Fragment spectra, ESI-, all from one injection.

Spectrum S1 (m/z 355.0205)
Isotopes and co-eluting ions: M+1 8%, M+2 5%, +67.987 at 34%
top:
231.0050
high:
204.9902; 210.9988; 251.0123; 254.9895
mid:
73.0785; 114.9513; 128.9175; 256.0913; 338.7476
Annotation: Ranked ion formulas (unconfirmed): C8H13N4O8P2- 0.11. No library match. Eluted at 27.6 min. Energy setting: 30.

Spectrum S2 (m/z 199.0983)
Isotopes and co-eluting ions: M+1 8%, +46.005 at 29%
top:
155.1087 [C9H15O2-]
high:
199.0982 [C10H15O4- precursor]
mid:
111.0826 [C7H11O-]; 137.0981 [C9H13O-]; 155.0723 [C8H11O3-]; 178.9934
low:
57.0344; 59.0137; 73.0296; 98.0385; 114.9317; 132.9917; 137.0618; 156.1120; 158.1196; 181.0882; 188.9349
Annotation: Tentative composition C10H15O4-. The call may need more than this one scan. Estimated probability 0.78. Eluted at 27.7 min. Energy setting: 30.

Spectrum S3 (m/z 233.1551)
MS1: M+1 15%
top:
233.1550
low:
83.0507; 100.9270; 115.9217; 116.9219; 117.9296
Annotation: Tentative composition C15H21O2-. Eluted at 27.8 min. Energy setting: 30.

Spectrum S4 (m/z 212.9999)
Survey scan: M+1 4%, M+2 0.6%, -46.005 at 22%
top:
166.9946 [C3HF6O-]
high:
68.9958 [CF3-]; 87.0094; 145.0515; 168.9902; 169.0878; 169.1243; 192.9900
mid:
83.0507; 125.0983; 127.0411; 144.9927 [C3HF4O2-]; 151.1139; 164.9979 [C3H2F5O2-]; 195.1035; 197.9931; 212.9979 [C4H3F6O3- precursor]
low:
51.0077; 57.0344; 59.0137; 73.0295; 85.0300; 111.0463; 125.0615; 139.0779; 151.0774; 173.0033; 180.8605; 195.0662
Annotation: Tentative composition C4H3F6O3-. Estimated probability 0.72. Eluted at 27.9 min. Energy setting: 30.

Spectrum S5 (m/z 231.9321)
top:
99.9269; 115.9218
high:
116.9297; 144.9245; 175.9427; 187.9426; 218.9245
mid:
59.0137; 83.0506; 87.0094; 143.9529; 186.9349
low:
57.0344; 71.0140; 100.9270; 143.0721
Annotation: Reads as inorganic or metal-containing ion. Estimated probability 0.80. Eluted at 28.1 min. Energy setting: 30.

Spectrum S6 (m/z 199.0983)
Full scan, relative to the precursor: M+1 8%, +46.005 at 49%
top:
155.1087 [C9H15O2-]
high:
111.0825 [C7H11O-]; 199.0984 [C10H15O4- precursor]
mid:
137.0979 [C9H13O-]; 155.0723 [C8H11O3-]; 156.1117; 181.0879 [C10H13O3-]
low:
57.0344; 59.0137; 86.0822; 111.0099; 137.0617; 139.0409; 158.1193; 178.9933
Annotation: Tentative composition C10H15O4-. The call may need more than this one scan. Estimated probability 0.75. Eluted at 28.2 min. Energy setting: 30.

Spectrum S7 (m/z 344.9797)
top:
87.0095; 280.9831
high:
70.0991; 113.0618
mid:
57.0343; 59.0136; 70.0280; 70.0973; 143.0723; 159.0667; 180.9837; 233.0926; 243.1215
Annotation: By mass alone: 143.0723 C7H11O3-, 87.0095 C3H3O3-, 59.0136 C2H3O2-, 57.0343 C3H5O-. No confident formula. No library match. The spectrum may be mixed. Eluted at 28.4 min. Energy setting: 30.

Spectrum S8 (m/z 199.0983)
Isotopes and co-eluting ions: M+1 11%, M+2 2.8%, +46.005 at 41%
top:
155.1088 [C9H15O2-]
high:
111.0827; 199.0983 [C10H15O4- precursor]
mid:
87.0458 [C4H7O2-]; 131.0359 [C5H7O4-]; 137.0981 [C9H13O-]; 155.0722 [C8H11O3-]; 158.1196; 181.0878 [C10H13O3-]
low:
57.0343; 59.0136; 62.0144; 71.0137; 73.0296; 75.0353; 83.0506; 84.9910; 87.0095; 99.0094; 131.0724; 137.0617; 139.1139; 156.1118; 156.1407; 178.9930; 182.1190; 184.8825
Annotation: Tentative composition C10H15O4-. The call may need more than this one scan. Estimated probability 0.72. Eluted at 28.8 min. Energy setting: 30.
Candidates for C10H16O4 [M-H]-, with the chance of each: 2-hydroxy-6-oxo-3-prop-1-en-2-ylheptanoic acid, C=C(C)C(CCC(C)=O)C(O)C(=O)O (12%) | something else (88%)

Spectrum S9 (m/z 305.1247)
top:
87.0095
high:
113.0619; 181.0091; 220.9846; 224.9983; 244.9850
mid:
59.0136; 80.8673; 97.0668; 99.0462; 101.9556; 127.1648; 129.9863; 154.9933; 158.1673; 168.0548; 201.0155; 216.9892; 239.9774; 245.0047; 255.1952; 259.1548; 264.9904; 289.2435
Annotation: By mass alone: 87.0095 C3H3O3-, 59.0136 C2H3O2-. No confident formula. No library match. The spectrum may be mixed. Eluted at 28.8 min. Energy setting: 30.

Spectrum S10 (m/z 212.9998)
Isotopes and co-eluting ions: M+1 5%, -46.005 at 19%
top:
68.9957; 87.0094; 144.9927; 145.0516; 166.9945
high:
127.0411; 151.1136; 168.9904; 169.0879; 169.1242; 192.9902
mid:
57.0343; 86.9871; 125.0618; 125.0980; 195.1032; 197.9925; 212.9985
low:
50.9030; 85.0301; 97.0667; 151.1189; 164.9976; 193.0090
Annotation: Tentative composition C4H3F6O3-. Eluted at 28.9 min. Energy setting: 30.

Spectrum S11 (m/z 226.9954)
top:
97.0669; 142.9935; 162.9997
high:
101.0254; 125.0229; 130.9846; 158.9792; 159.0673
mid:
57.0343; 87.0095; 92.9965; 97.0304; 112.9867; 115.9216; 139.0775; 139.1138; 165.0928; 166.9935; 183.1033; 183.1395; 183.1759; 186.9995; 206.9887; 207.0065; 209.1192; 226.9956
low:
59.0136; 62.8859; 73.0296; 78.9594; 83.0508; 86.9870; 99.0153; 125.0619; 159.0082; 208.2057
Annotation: The ion is C5H2F7O2-. The spectrum may be mixed. Eluted at 29.1 min. Energy setting: 30.

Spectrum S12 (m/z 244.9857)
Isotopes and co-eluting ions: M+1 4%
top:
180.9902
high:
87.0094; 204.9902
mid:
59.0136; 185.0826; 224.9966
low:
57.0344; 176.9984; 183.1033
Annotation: Ranked ion formulas (unconfirmed): C8H6O7P- 0.84. Top candidate: [M-H]- of C8H7O7P. Under C8H6O7P-: fragments: 87.0094 C3H3O3-, 59.0136 C2H3O2-. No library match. Eluted at 29.3 min. Energy setting: 30.

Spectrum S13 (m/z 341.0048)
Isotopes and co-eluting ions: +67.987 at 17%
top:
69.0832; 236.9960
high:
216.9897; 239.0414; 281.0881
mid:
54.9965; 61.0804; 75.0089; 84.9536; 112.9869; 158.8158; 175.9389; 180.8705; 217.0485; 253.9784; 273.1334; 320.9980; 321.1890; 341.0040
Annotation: Mass differences fit HF to 320.9980. By mass alone: 75.0089 C2H3O3-. No confident formula. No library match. Eluted at 29.4 min. Energy setting: 30.

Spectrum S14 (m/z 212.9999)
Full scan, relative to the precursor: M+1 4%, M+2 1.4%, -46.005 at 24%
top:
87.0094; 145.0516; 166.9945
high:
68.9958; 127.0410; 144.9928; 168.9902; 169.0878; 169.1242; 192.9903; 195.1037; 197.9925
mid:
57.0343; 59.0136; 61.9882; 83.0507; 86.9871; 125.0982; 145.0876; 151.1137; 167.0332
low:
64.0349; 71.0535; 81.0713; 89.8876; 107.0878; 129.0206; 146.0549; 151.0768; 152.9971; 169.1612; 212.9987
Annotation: Tentative composition C4H3F6O3-. Eluted at 29.5 min. Energy setting: 30.

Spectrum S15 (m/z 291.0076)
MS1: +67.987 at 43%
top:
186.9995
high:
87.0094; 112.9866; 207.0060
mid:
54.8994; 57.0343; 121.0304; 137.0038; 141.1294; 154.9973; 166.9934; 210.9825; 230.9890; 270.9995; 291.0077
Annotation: By mass alone: 87.0094 C3H3O3-, 57.0343 C3H5O-. No confident formula. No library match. Eluted at 29.8 min. Energy setting: 30.

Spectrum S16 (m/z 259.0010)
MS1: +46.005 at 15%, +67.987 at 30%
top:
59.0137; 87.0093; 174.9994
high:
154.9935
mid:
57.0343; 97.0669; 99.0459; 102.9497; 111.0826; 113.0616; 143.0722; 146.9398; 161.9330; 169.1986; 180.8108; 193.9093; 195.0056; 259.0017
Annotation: By mass alone: 99.0459 C5H7O2-, 87.0093 C3H3O3-, 59.0137 C2H3O2-, 57.0343 C3H5O-. No confident formula. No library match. Eluted at 30.0 min. Energy setting: 30.

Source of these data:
Sample origin: Homo sapiens
MS platform: Thermo Q Exactive Orbitrap
Preparation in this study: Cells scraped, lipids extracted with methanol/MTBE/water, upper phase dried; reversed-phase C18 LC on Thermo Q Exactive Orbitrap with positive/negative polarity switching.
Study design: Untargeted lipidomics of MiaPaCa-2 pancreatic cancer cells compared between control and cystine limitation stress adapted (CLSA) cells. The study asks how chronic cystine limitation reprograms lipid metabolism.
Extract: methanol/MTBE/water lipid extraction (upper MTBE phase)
Strain: MiaPaCa-2
Material: pancreatic cancer cells
This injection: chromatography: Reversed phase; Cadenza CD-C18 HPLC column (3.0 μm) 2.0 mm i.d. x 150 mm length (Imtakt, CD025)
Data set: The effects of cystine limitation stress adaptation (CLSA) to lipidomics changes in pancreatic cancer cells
